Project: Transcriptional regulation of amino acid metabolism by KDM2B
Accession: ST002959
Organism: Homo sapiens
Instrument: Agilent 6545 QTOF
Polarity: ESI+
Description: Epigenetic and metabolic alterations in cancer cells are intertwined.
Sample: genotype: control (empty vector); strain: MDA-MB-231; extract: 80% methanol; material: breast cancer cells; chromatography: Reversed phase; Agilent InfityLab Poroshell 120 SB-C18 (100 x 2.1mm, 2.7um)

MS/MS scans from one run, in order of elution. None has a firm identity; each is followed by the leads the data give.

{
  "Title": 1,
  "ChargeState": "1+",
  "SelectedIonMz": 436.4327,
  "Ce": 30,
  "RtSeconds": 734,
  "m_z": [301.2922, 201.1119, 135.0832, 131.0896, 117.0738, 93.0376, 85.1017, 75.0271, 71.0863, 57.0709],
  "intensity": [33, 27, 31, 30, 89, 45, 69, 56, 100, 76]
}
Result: Small ions: 85.1017 C6H13+, 71.0863 C5H11+.

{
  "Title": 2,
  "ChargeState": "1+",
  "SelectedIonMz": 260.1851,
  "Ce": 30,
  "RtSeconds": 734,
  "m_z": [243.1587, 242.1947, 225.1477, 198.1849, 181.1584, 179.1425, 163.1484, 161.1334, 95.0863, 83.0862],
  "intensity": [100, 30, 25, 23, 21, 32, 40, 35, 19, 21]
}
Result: Ion C13H26NO4+, likely [M+NH4]+ of C13H22O4; structure open.

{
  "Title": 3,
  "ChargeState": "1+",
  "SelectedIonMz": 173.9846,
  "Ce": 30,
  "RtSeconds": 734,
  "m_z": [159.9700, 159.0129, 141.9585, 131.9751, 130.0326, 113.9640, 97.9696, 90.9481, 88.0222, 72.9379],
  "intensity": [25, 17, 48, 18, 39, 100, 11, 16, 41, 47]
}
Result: Reads as inorganic or metal-containing ion. Estimated probability 0.80.

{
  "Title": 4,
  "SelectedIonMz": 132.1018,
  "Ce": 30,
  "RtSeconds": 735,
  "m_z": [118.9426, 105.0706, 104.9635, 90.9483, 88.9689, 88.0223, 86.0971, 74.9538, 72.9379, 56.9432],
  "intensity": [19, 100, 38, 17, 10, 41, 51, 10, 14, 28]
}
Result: The ion is C6H14NO2+. Much of the strong signal is not assigned to this ion.

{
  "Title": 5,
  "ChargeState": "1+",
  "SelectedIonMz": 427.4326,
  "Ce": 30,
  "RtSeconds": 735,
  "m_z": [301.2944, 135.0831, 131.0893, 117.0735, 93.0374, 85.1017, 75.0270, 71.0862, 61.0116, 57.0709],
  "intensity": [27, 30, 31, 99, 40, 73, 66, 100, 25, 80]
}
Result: Small ions: 85.1017 C6H13+, 71.0862 C5H11+.

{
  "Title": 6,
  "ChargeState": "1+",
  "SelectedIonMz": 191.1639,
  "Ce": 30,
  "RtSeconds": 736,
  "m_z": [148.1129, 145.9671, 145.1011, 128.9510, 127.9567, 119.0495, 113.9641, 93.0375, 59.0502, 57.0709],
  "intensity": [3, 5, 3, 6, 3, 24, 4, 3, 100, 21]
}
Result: Ion C10H23O3+, likely [M+H]+ of C10H22O3; structure open. Likely class: Organooxygen compounds. This scan alone may not settle the call. Estimated probability 0.78.
Fragment ions: 57.0709 C4H9+ (C6H14O3 lost); 59.0502 C3H7O+ (C7H16O2 lost)
Structure candidates for C10H22O3 [M+H]+, most likely first: 1-(1-butoxypropan-2-yloxy)propan-2-ol, CCCCOCC(C)OCC(C)O: 0.07; 3-(3-butoxypropoxy)propan-1-ol, CCCCOCCCOCCCO (in silico): 0.03; none of these: 0.90

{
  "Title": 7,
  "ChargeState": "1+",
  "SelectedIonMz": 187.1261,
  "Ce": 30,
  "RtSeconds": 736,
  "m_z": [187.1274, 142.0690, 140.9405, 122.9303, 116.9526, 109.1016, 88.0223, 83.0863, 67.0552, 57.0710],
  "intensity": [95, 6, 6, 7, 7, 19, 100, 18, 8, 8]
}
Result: [M+H]+ of C9H18N2S; best candidate, uncertain: 3-cyclohexyl-1,1-dimethylthiourea, CN(C)C(=S)NC1CCCCC1. Estimated probability 0.60.
Fragment ions: 57.0710 C4H9+ (C5H10N2S lost); 67.0552 C5H7+ (C4H12N2S lost); 83.0863 C6H11+ (C3H8N2S lost); 88.0223 C3H6NS+ (C6H13N lost); 109.1016 C8H13+ (CH6N2S lost); 142.0690 C7H12NS+ (C2H7N lost); 187.1274 precursor
Structure candidates for C9H18N2S [M+H]+, most likely first: 3-cyclohexyl-1,1-dimethylthiourea, CN(C)C(=S)NC1CCCCC1: 0.60; none of these: 0.40

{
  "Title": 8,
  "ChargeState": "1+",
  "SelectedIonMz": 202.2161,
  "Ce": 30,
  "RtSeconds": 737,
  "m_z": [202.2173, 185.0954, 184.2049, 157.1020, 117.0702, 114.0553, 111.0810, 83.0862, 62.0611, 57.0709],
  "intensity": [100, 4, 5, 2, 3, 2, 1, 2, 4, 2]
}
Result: The ion is C12H28NO+.

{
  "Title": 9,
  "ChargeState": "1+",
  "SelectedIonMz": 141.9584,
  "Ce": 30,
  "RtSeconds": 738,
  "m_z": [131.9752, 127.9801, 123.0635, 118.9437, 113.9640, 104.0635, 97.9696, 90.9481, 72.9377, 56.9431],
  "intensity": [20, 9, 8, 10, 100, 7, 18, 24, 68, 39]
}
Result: Reads as inorganic or metal-containing ion. Estimated probability 0.80.

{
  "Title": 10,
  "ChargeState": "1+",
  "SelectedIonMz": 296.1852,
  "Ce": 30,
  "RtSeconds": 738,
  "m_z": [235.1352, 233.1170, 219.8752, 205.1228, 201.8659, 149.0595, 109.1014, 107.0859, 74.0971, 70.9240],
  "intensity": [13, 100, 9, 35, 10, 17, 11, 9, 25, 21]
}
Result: The ion is C16H26NO4+.

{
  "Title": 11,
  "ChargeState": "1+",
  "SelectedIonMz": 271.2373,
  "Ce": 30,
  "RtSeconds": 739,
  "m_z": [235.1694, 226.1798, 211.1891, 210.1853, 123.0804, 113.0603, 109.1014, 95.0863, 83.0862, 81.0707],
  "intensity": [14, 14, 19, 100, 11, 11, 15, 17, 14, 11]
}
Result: Ion formula probably C15H31N2O2+. Estimated probability 0.51.
Fragment ions: 81.0707 C6H9+ (C9H22N2O2 lost); 83.0862 C6H11+ (C9H20N2O2 lost); 95.0863 C7H11+ (C8H20N2O2 lost); 109.1014 C8H13+ (C7H18N2O2 lost); 113.0603 C6H9O2+ (C9H22N2 lost); 123.0804 C8H11O+ (C7H20N2O lost); 210.1853 C13H24NO+ (C2H7NO lost)

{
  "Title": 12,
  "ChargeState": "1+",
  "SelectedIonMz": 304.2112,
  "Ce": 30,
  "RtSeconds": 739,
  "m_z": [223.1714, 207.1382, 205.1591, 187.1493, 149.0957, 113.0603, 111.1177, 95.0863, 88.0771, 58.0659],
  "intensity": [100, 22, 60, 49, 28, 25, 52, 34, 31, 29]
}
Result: The ion is C15H30NO5+. This scan alone may not settle the call. Estimated probability 0.97.
Fragment ions: 95.0863 C7H11+; 111.1177 C8H15+ (C7H15NO5 lost); 113.0603 C6H9O2+ (C9H21NO3 lost); 149.0957 C10H13O+ (C5H17NO4 lost); 187.1493 C14H19+ (CH11NO5 lost); 205.1591 C14H21O+ (CH9NO4 lost); 207.1382 C13H19O2+ (C2H11NO3 lost)

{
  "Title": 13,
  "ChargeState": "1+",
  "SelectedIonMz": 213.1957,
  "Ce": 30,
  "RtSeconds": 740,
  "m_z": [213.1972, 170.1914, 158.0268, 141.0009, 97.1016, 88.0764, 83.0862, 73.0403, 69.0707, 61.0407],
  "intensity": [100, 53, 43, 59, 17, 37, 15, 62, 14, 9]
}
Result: Ion C12H25N2O+, likely [M+H]+ of C12H24N2O; structure open. Estimated probability 0.79.
Fragment ions: 69.0707 C5H9+ (C7H16N2O lost); 73.0403 C2H5N2O+ (C10H20 lost); 83.0862 C6H11+ (C6H14N2O lost); 88.0764 C4H10NO+ (C8H15N lost); 97.1016 C7H13+ (C5H12N2O lost); 170.1914 C11H24N+ (HNCO lost); 213.1972 precursor
Structure candidates for C12H24N2O [M+H]+, most likely first: CCCCCCCCC=CCNC(N)=O (in silico): 0.11; 5-nonyl-4,5-dihydro-1,3-oxazol-2-amine, CCCCCCCCCC1CN=C(N)O1: 0.03; none of these: 0.86

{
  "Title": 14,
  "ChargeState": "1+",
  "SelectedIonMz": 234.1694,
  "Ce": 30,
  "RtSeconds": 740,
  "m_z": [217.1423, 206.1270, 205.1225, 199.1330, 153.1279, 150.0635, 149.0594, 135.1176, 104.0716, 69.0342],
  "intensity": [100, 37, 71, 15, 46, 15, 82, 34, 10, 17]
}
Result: The ion is C11H24NO4+.

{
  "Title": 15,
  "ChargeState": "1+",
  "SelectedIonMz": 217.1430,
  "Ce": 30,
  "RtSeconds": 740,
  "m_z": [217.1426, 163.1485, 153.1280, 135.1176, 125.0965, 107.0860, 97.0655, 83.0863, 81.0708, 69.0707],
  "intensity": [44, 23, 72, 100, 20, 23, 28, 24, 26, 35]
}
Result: [M+H]+ of C11H20O4; best candidate, uncertain: Undecanedioic acid, O=C(O)CCCCCCCCCC(=O)O. Estimated probability 0.65.
Fragment ions: 69.0707 C5H9+ (C6H12O4 lost); 81.0708 C6H9+ (C5H12O4 lost); 83.0863 C6H11+ (C5H10O4 lost); 97.0655 C6H9O+ (C5H12O3 lost); 107.0860 C8H11+ (C3H10O4 lost); 125.0965 C8H13O+ (C3H8O3 lost); 135.1176 C10H15+ (CH6O4 lost); 153.1280 C10H17O+ (CH2O2 + H2O lost); 217.1426 precursor
Structure candidates for C11H20O4 [M+H]+, most likely first: Undecanedioic acid, O=C(O)CCCCCCCCCC(=O)O: 0.65; none of these: 0.35

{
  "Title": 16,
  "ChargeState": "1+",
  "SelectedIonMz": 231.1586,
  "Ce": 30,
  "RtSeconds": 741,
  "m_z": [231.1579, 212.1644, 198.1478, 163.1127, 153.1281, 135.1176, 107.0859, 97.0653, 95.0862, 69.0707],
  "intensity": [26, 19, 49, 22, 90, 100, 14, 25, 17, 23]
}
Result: Tentatively 11-methoxy-11-oxoundecanoic acid, COC(=O)CCCCCCCCCC(=O)O or a related isomer (C12H22O4, [M+H]+). Estimated probability 0.51.
Fragment ions: 69.0707 C5H9+ (C7H14O4 lost); 95.0862 C7H11+ (C5H12O4 lost); 97.0653 C6H9O+ (C6H14O3 lost); 107.0859 C8H11+ (C4H12O4 lost); 135.1176 C10H15+ (C2H8O4 lost); 153.1281 C10H17O+ (C2H6O3 lost); 163.1127 C11H15O+ (CH8O3 lost); 231.1579 precursor
Structure candidates for C12H22O4 [M+H]+, most likely first: 11-methoxy-11-oxoundecanoic acid, COC(=O)CCCCCCCCCC(=O)O: 0.22; Dodecanedioic acid, O=C(O)CCCCCCCCCCC(=O)O: 0.13; none of these: 0.65

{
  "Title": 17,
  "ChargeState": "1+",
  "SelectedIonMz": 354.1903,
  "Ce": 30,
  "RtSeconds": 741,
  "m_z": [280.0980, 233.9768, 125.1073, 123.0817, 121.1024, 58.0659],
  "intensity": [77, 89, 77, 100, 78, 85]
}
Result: Ion formula probably C18H28NO6+. Estimated probability 0.51.
Fragment ions: 58.0659 C3H8N+; 121.1024 C9H13+; 123.0817 C8H11O+

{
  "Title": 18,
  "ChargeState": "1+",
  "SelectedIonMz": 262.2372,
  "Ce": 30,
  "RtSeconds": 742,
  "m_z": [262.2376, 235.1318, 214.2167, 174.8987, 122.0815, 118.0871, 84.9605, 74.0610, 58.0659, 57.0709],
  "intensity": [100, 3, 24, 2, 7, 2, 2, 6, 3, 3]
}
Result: Tentatively N,N-bis(2-hydroxyethyl)decan-1-amine oxide, CCCCCCCCCC[N+]([O-])(CCO)CCO or a related isomer (C14H31NO3, [M+H]+). Estimated probability 0.61.
Fragment ions: 57.0709 C4H9+; 58.0659 C3H8N+; 74.0610 C3H8NO+ (C11H24O2 lost); 118.0871 C5H12NO2+ (C9H20O lost); 122.0815 C4H12NO3+ (C10H20 lost); 214.2167 C13H28NO+ (CH4O2 lost); 262.2376 precursor
Structure candidates for C14H31NO3 [M+H]+, most likely first: N,N-bis(2-hydroxyethyl)decan-1-amine oxide, CCCCCCCCCC[N+]([O-])(CCO)CCO: 0.61; none of these: 0.39

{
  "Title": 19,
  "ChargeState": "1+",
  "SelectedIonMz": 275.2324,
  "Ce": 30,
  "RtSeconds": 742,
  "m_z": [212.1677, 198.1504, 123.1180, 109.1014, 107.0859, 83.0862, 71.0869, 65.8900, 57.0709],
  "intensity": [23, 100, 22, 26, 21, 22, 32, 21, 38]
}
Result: Ion formula probably C14H31N2O3+. Estimated probability 0.75.
Fragment ions: 57.0709 C4H9+; 83.0862 C6H11+ (C8H20N2O3 lost); 107.0859 C8H11+ (C6H20N2O3 lost); 109.1014 C8H13+ (C6H18N2O3 lost); 123.1180 C9H15+ (C5H16N2O3 lost); 198.1504 C11H20NO2+ (C3H11NO lost)
Structure candidates for C14H27NO3 [M+NH4]+, most likely first: N-Lauroylglycine, CCCCCCCCCCCC(=O)NCC(=O)O: 0.12; none of these: 0.88

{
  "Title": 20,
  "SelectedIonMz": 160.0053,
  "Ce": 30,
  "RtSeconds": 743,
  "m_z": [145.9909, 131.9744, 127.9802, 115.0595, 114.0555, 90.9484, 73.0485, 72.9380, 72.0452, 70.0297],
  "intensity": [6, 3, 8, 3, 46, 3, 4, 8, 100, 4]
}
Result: Reads as inorganic or metal-containing ion. Estimated probability 0.80.

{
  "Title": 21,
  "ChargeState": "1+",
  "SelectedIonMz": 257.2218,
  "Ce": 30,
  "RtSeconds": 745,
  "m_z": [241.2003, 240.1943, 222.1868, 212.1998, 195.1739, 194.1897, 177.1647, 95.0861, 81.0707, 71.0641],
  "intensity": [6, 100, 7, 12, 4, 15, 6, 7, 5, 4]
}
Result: The ion is C14H29N2O2+. This scan alone may not settle the call.

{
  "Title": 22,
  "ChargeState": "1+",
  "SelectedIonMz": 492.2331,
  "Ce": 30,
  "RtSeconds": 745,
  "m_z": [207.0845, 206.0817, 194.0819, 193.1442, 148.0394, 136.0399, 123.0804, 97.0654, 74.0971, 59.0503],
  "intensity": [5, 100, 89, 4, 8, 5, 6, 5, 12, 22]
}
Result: Ranked ion formulas (unconfirmed): C24H34N3O8+ (score 0.65, explains 72%). If right, neutral C24H33N3O8, [M+H]+. Assuming C24H34N3O8+: fragment formulas: 206.0817 C11H12NO3+, 194.0819 C10H12NO3+, 148.0394 C8H6NO2+, 136.0399 C7H6NO2+, 123.0804 C8H11O+, 97.0654 C6H9O+, 74.0971 C4H12N+, 59.0503 C3H7O+.

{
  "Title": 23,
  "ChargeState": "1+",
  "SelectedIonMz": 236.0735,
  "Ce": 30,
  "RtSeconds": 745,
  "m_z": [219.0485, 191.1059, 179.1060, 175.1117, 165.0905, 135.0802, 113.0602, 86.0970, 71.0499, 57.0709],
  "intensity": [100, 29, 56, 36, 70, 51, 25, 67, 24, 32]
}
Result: Ion formula probably C12H14NO2S+. Estimated probability 0.78.
Fragment ions: 57.0709 C4H9+ (C8H5NO2S lost); 71.0499 C4H7O+ (C8H7NOS lost); 113.0602 C6H9O2+ (C6H5NS lost); 135.0802 C9H11O+ (C3H3NOS lost); 219.0485 C12H11O2S+ (NH3 lost)
Structure candidates for C12H10O2S [M+NH4]+, most likely first: Diphenylsulfone, O=S(=O)(c1ccccc1)c1ccccc1: 0.28; none of these: 0.72

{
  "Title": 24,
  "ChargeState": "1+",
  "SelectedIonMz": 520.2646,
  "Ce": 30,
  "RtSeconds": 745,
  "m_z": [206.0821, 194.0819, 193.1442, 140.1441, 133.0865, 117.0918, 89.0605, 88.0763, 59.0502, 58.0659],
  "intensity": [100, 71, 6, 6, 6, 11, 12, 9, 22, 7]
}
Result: Ranked ion formulas (unconfirmed): C26H38N3O8+ (score 0.26, explains 69%). Small ions: 140.1441 C9H18N+, 133.0865 C6H13O3+, 117.0918 C6H13O2+, 89.0605 C4H9O2+, 88.0763 C4H10NO+.

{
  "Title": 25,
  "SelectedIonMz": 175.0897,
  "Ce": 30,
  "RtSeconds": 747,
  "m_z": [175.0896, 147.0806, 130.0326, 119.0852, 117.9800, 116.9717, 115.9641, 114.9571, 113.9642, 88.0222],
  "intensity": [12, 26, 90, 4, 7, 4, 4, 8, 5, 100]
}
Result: Ion C7H15N2OS+, likely [M+H]+ of C7H14N2OS; structure open. Estimated probability 0.87.
Fragment ions: 88.0222 C3H6NS+ (C4H9NO lost); 130.0326 C5H8NOS+ (C2H7N lost); 175.0896 precursor
Structure candidates for C7H14N2OS [M+H]+, most likely first: N,N-dimethylmorpholine-4-carbothioamide, CN(C)C(=S)N1CCOCC1: 0.36; none of these: 0.64

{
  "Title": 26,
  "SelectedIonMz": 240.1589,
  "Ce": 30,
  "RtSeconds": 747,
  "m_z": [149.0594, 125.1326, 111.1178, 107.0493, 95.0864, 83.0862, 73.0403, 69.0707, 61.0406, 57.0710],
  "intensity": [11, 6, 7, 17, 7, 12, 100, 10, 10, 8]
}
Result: Ion C13H22NO3+, likely [M+NH4]+ of C13H18O3; structure open. Much of the strong signal is not assigned to this ion.

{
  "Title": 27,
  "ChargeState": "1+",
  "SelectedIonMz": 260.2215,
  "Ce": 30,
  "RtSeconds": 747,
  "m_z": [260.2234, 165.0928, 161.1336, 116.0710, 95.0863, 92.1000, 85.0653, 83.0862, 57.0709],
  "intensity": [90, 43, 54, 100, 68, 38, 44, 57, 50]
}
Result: Ion formula probably C14H30NO3+. Estimated probability 0.86.
Fragment ions: 57.0709 C4H9+; 83.0862 C6H11+ (C8H19NO3 lost); 85.0653 C5H9O+ (C9H21NO2 lost); 95.0863 C7H11+ (C7H19NO3 lost); 116.0710 C5H10NO2+ (C9H20O lost); 161.1336 C12H17+ (C2H13NO3 lost); 260.2234 precursor
Structure candidates for C14H26O3 [M+NH4]+, most likely first: 2-oxo-tetradecanoic acid, CCCCCCCCCCCCC(=O)C(=O)O: 0.12; none of these: 0.88

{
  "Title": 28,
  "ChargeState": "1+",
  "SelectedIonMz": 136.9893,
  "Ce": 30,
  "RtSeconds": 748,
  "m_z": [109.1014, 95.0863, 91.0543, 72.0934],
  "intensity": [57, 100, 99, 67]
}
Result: Likely iron adduct ion: FeC2H9O3+. This scan alone may not settle the call. Estimated probability 0.93.

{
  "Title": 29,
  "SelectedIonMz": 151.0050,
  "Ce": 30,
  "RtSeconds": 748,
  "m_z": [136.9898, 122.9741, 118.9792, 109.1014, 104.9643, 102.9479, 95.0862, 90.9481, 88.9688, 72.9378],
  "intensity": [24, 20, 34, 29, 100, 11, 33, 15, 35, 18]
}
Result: Reads as inorganic or metal-containing ion. Estimated probability 0.80.

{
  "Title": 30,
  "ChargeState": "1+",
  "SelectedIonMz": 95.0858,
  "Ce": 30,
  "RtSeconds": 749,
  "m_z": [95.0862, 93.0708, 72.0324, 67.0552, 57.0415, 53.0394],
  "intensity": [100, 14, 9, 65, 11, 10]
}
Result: Neutral losses: C2H4 to 67.0552, C3H6 to 53.0394. Small ions: 93.0708 C7H9+.

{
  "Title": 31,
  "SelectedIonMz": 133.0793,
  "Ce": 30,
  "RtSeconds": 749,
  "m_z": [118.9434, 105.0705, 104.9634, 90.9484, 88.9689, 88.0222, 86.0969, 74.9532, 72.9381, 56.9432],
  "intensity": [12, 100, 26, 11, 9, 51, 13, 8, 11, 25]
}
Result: Ion formula probably C5H13N2S+. Much of the strong signal is not assigned to this ion.

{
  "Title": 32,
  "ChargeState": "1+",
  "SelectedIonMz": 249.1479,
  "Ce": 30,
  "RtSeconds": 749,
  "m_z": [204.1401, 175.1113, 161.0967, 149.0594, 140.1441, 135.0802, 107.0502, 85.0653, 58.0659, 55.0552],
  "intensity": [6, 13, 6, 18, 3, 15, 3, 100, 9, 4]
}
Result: The ion is C15H21O3+. This scan alone may not settle the call. Estimated probability 0.98.
Fragment ions: 55.0552 C4H7+ (C11H14O3 lost); 85.0653 C5H9O+ (C10H12O2 lost); 135.0802 C9H11O+ (C6H10O2 lost); 149.0594 C9H9O2+ (C6H12O lost); 161.0967 C11H13O+ (C4H8O2 lost)
Structure candidates for C15H20O3 [M+H]+, most likely first: 1-(4-ethoxyphenyl)-2-(1-methoxycyclobutyl)ethanone, CCOc1ccc(C(=O)CC2(OC)CCC2)cc1: 0.07; 1-(4-ethoxyphenyl)-2-(oxan-2-yl)ethanone, CCOc1ccc(C(=O)CC2CCCCO2)cc1: 0.05; none of these: 0.88

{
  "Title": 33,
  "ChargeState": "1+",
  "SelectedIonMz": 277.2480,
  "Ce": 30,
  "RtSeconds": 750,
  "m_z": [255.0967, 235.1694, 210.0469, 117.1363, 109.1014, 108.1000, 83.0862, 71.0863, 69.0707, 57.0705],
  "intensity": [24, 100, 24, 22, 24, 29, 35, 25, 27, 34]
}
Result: Ion formula probably C14H33N2O3+. Another ion of the same compound would help confirm this.

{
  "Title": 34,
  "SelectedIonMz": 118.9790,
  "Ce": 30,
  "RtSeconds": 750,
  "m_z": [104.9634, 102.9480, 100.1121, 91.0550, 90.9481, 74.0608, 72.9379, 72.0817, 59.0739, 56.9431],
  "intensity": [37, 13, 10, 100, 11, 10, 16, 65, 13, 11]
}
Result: Reads as inorganic or metal-containing ion. This scan alone may not settle the call. Estimated probability 0.78.
